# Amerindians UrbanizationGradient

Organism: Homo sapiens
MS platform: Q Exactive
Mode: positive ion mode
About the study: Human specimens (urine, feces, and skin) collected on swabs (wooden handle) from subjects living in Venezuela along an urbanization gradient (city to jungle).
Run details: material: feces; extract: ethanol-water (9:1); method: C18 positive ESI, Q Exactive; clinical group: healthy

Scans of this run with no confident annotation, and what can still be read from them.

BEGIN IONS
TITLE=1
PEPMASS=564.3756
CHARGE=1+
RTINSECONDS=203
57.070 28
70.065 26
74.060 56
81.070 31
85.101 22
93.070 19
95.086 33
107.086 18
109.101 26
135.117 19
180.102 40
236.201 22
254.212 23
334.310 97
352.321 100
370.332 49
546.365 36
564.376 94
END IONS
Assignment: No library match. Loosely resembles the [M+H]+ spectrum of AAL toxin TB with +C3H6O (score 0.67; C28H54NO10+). Tentative formulas, best first: C28H54NO10+ 0.74. Top candidate: [M+H]+ of C28H53NO10. Mass differences fit H2O to 546.365. By mass alone: 95.086 C7H11+, 81.070 C6H9+, 74.060 C3H8NO+.

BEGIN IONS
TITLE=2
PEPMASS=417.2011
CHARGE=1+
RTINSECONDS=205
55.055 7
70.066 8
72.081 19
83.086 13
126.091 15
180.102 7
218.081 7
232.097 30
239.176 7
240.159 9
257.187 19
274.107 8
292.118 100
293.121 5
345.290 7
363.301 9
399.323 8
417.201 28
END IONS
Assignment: Ion C22H29N2O6+, likely [M+H]+ of C22H28N2O6; structure open. A better scan would help confirm this. Estimated probability 0.79.

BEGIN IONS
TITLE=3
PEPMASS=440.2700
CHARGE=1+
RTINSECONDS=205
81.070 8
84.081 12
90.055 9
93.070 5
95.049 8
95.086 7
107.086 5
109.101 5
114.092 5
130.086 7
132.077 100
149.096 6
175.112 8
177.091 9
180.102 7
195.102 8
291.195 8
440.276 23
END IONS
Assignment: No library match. Formula: undetermined. By mass alone: 90.055 C3H8NO2+, 84.081 C5H10N+, 81.070 C6H9+.

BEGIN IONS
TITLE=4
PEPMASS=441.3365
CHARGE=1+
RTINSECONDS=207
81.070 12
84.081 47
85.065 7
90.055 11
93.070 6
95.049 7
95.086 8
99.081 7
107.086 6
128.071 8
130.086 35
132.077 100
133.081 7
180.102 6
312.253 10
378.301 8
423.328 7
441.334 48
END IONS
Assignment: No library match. Formula: undetermined. By mass alone: 90.055 C3H8NO2+, 84.081 C5H10N+, 81.070 C6H9+.

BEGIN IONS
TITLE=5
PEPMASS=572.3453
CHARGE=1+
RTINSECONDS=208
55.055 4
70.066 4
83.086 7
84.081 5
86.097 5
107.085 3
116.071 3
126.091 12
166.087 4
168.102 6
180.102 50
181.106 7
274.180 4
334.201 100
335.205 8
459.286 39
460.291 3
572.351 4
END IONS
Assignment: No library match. Tentative formulas, best first: C29H50NO10+ 0.11. By mass alone: 86.097 C5H12N+, 83.086 C6H11+.

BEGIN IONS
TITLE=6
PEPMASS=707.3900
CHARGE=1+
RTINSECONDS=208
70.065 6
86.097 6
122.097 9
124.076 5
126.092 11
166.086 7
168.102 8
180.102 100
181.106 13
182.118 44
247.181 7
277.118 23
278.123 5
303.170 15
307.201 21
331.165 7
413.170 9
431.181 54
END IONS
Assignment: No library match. Formula: undetermined. By mass alone: 122.097 C8H12N+, 86.097 C5H12N+, 70.065 C4H8N+.

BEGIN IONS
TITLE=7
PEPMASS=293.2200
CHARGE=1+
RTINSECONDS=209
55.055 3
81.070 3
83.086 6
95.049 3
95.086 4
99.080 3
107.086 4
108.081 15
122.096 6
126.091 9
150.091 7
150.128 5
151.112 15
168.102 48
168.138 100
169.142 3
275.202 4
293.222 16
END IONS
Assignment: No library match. Formula: undetermined. By mass alone: 83.086 C6H11+.

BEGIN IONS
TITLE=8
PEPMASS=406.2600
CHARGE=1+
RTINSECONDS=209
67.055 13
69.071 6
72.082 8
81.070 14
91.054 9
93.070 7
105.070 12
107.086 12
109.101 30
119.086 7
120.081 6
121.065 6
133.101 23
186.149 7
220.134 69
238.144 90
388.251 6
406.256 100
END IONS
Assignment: Ion formula probably C23H36NO5+. Estimated probability 0.68.

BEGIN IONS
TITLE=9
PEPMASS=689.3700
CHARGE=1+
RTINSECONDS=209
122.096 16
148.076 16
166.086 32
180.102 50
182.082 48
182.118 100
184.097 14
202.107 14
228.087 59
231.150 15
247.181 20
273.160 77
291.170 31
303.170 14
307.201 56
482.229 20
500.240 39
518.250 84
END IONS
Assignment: Ion formula probably C42H49N4O5+. Estimated probability 0.61.

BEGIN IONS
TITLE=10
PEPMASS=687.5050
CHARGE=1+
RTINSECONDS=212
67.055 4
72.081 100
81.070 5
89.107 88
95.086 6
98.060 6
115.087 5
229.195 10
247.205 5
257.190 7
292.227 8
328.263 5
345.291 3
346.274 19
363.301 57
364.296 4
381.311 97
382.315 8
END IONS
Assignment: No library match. Tentative formulas, best first: C37H72N2O7P+ 0.14. By mass alone: 95.086 C7H11+, 89.107 C4H13N2+, 72.081 C4H10N+.

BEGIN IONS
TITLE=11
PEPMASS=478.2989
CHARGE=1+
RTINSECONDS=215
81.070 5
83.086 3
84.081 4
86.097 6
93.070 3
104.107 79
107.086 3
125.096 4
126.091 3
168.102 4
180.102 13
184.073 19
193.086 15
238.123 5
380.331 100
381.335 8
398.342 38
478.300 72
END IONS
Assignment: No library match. Tentative formulas, best first: C27H44NO4S+ 0.63. Mass differences fit SO3 to 398.342. By mass alone: 104.107 C5H14NO+, 86.097 C5H12N+.

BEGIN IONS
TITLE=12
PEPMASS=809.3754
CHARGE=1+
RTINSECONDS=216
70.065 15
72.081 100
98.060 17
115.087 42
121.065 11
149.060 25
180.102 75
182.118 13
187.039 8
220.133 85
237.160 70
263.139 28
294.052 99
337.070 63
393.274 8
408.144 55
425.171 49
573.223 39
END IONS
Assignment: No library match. Formula: undetermined. By mass alone: 115.087 C5H11N2O+, 72.081 C4H10N+, 70.065 C4H8N+.

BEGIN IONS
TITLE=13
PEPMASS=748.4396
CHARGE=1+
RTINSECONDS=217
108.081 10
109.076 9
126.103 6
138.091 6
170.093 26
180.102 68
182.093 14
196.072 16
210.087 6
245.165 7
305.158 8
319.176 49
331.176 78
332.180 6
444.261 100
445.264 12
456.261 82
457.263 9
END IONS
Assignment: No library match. Formula: undetermined. By mass alone: 109.076 C6H9N2+, 108.081 C7H10N+.

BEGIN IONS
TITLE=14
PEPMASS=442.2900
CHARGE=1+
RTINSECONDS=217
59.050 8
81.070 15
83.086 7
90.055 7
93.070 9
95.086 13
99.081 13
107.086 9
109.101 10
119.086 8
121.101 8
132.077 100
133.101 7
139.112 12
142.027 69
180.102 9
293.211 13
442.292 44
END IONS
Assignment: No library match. Formula: undetermined. By mass alone: 109.101 C8H13+, 95.086 C7H11+, 81.070 C6H9+.

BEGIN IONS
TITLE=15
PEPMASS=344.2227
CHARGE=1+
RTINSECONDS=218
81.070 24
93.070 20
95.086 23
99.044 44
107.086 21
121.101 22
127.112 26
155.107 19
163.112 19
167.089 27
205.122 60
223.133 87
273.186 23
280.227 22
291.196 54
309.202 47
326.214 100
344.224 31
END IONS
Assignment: Ion formula probably C21H30NO3+. Estimated probability 0.74.
Ranked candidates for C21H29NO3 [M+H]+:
- 0.05 CC1(O)CCC2C3CCC45OC4C(=O)C(C#N)CC5(C)C3CCC21C
- 0.05 CC1CC2C3CCC(O)C3(C)CCC2C2(C)CC(C#N)C(=O)C3OC132
- 0.90 something else

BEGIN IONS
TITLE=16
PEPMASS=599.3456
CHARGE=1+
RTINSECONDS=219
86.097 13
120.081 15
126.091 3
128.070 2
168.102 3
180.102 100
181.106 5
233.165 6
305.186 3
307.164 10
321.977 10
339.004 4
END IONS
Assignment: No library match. Formula: undetermined. By mass alone: 120.081 C8H10N+, 86.097 C5H12N+.

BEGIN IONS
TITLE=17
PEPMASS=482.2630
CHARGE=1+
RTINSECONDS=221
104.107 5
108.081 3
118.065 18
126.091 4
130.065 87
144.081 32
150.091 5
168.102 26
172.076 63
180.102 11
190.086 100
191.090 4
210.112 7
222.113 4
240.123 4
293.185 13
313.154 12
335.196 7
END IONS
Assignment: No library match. Formula: undetermined. By mass alone: 144.081 C10H10N+, 130.065 C9H8N+, 118.065 C8H8N+.

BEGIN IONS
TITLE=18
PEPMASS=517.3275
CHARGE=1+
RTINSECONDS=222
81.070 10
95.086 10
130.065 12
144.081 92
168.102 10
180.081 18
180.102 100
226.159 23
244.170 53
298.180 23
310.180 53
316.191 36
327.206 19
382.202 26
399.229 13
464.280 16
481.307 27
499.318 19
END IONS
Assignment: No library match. Tentative formulas, best first: C29H45N2O6+ 0.70. Top candidate: [M+H]+ of C29H44N2O6. Mass differences fit H2O to 499.318, 2 H2O to 481.307. By mass alone: 144.081 C10H10N+, 130.065 C9H8N+, 81.070 C6H9+.

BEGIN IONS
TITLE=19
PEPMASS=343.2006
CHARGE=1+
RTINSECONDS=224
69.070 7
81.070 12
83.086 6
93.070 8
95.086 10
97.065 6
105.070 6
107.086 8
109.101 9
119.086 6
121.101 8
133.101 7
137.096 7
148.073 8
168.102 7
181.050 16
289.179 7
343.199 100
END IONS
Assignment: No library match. Formula: undetermined. By mass alone: 109.101 C8H13+, 95.086 C7H11+, 81.070 C6H9+.

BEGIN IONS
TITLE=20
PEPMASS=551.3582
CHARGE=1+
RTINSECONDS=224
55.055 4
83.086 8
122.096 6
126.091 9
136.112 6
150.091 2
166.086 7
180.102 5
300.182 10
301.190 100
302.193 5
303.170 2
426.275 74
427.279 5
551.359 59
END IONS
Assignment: Ion formula probably C32H47N4O4+. Estimated probability 0.50.

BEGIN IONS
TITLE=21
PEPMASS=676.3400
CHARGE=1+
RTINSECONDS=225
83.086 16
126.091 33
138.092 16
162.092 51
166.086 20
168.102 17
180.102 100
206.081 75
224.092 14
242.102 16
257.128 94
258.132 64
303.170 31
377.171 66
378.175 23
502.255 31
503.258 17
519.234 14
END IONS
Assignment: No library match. Formula: undetermined. By mass alone: 83.086 C6H11+.

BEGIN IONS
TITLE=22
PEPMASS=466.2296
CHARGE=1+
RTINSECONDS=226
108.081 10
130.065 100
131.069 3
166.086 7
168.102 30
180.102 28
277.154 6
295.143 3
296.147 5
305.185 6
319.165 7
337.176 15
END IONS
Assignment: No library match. Formula: undetermined. By mass alone: 130.065 C9H8N+, 108.081 C7H10N+.

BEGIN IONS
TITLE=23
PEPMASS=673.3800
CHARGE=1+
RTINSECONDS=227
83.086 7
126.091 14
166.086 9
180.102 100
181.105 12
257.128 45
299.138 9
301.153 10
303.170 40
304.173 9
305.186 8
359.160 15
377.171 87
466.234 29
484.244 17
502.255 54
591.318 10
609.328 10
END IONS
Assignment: Ion formula probably C35H53N4O9+. Estimated probability 0.53.

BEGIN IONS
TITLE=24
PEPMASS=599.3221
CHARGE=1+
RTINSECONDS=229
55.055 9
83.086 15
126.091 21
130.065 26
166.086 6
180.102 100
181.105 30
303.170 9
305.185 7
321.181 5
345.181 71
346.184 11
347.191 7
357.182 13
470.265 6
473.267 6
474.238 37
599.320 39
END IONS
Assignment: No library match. Formula: undetermined. By mass alone: 130.065 C9H8N+, 83.086 C6H11+, 55.055 C4H7+.

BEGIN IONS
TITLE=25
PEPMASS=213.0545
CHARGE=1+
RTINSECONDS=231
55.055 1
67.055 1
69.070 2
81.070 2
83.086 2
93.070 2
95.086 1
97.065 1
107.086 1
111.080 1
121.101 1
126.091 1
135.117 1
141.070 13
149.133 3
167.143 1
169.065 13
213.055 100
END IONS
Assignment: [M+H]+ of C13H8O3; a weak lead is urolithin B, O=c1oc2cc(O)ccc2c2ccccc12 or something close to it. Estimated probability 0.69.
Ranked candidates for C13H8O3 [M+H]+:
- 0.26 urolithin B, O=c1oc2cc(O)ccc2c2ccccc12
- 0.74 something else
